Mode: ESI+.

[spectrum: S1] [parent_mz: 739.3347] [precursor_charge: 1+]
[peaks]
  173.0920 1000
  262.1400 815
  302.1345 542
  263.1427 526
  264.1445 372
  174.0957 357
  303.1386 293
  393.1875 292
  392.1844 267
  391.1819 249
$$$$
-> Small ions: 173.0920 C7H13N2O3+. Formula: undetermined. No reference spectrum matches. It comes off at 9.7 min.

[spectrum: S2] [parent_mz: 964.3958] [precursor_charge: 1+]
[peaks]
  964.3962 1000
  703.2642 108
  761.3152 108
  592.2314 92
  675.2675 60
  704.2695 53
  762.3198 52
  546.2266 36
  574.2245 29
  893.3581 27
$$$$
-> Formula: undetermined. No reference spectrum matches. It comes off at 9.7 min.

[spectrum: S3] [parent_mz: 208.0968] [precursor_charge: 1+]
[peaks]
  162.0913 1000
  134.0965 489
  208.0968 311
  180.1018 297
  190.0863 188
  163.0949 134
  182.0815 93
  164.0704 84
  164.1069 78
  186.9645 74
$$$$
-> Ion C11H14NO3+, likely [M+H]+ of C11H13NO3; structure open. It comes off at 9.5 min.
Assigned peaks: 134.0965 C9H12N+ loss of C2H2O3 | 162.0913 C10H12NO+ loss of CH2O2 | 164.0704 C9H10NO2+ loss of C2H4O | 164.1069 C10H14NO+ loss of CO2 | 180.1018 C10H14NO2+ loss of CO | 182.0815 C9H12NO3+ loss of C2H2 | 190.0863 C11H12NO2+ loss of H2O | 208.0968 C11H14NO3+ (precursor)

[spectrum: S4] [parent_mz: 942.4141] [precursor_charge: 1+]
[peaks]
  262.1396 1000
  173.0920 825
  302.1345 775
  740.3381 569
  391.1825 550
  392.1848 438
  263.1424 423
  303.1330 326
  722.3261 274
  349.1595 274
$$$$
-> Small ions: 173.0920 C7H13N2O3+. Formula: undetermined. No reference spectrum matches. It comes off at 9.5 min.

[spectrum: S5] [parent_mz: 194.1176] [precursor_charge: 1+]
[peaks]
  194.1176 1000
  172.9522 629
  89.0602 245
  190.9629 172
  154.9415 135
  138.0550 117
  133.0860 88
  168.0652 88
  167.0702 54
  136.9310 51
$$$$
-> Ion C11H16NO2+, likely [M+H]+ of C11H15NO2; structure open. It comes off at 9.4 min.

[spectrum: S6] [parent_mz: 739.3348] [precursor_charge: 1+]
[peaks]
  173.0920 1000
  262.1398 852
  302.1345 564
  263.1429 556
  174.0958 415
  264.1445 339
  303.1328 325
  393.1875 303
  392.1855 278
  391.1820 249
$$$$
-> Small ions: 173.0920 C7H13N2O3+. Formula: undetermined. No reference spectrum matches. It comes off at 9.6 min.

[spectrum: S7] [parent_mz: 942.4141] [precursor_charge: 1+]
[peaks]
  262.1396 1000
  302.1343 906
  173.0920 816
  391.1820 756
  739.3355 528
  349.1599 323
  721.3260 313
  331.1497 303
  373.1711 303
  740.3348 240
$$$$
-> Small ions: 173.0920 C7H13N2O3+. Formula: undetermined. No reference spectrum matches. It comes off at 9.7 min.

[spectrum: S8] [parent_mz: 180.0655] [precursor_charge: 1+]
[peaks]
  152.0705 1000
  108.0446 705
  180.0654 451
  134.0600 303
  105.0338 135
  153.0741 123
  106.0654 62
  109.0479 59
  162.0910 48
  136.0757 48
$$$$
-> Ion C9H10NO3+, likely [M+H]+ of C9H9NO3; structure open. It comes off at 9.5 min.
Assigned peaks: 105.0338 C7H5O+ loss of C2H5NO2 | 106.0654 C7H8N+ loss of C2H2O3 | 108.0446 C6H6NO+ loss of C3H4O2 | 134.0600 C8H8NO+ loss of CH2O2 | 136.0757 C8H10NO+ loss of CO2 | 152.0705 C8H10NO2+ loss of CO | 180.0654 C9H10NO3+ (precursor)

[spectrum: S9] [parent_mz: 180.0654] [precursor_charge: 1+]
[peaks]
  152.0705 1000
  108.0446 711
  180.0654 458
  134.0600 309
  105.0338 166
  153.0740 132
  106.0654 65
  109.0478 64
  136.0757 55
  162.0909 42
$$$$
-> Ion C9H10NO3+, likely [M+H]+ of C9H9NO3; structure open. It comes off at 9.7 min.
Assigned peaks: 105.0338 C7H5O+ loss of C2H5NO2 | 106.0654 C7H8N+ loss of C2H2O3 | 108.0446 C6H6NO+ loss of C3H4O2 | 134.0600 C8H8NO+ loss of CH2O2 | 136.0757 C8H10NO+ loss of CO2 | 152.0705 C8H10NO2+ loss of CO | 180.0654 C9H10NO3+ (precursor)

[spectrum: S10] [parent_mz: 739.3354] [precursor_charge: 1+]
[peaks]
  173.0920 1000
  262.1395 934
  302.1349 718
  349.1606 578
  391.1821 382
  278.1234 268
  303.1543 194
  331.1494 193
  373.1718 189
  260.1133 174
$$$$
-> Small ions: 173.0920 C7H13N2O3+. Formula: undetermined. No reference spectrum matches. It comes off at 9.4 min.

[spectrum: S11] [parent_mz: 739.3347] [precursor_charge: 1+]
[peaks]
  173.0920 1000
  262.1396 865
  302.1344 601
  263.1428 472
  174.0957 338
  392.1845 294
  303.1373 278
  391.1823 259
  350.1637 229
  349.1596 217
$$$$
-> Small ions: 173.0920 C7H13N2O3+. Formula: undetermined. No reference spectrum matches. It comes off at 9.5 min.

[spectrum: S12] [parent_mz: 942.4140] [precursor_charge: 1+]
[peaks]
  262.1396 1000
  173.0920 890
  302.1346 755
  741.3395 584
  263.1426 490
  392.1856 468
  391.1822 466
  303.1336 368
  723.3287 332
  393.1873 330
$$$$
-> Small ions: 173.0920 C7H13N2O3+. Formula: undetermined. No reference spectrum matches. It comes off at 9.7 min.

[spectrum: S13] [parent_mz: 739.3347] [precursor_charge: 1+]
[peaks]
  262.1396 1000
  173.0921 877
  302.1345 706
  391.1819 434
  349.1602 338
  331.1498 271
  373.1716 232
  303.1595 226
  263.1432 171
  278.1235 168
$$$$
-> Small ions: 173.0921 C7H13N2O3+. Formula: undetermined. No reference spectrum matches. It comes off at 9.6 min.

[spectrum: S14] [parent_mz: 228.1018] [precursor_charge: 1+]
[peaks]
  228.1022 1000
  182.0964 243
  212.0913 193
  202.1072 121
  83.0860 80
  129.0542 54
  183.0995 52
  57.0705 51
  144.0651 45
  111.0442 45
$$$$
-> Ion C14H14NO2+, likely [M+H]+ of C14H13NO2; structure open. It comes off at 9.4 min.

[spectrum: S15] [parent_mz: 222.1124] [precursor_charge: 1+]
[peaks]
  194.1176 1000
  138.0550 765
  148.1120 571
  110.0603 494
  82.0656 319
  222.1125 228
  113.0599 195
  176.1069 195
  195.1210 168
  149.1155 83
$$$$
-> Ion C12H16NO3+, likely [M+H]+ of C12H15NO3; structure open. It comes off at 9.4 min.
Assigned peaks: 82.0656 C5H8N+ | 110.0603 C6H8NO+ | 113.0599 C6H9O2+ | 138.0550 C7H8NO2+ loss of C5H8O | 148.1120 C10H14N+ loss of C2H2O3 | 176.1069 C11H14NO+ loss of CH2O2 | 194.1176 C11H16NO2+ loss of CO | 222.1125 C12H16NO3+ (precursor)

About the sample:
Sample origin: Clostridium difficile
Mass spectrometer: UHPLC dionex 3000- qExactive Focus
Medium: sporulation medium
Time: 6 h exponential growth
Strain: 630Δerm
Material: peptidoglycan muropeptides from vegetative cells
Dataset: 2020 LCMS CdifficilePGs deacetylation
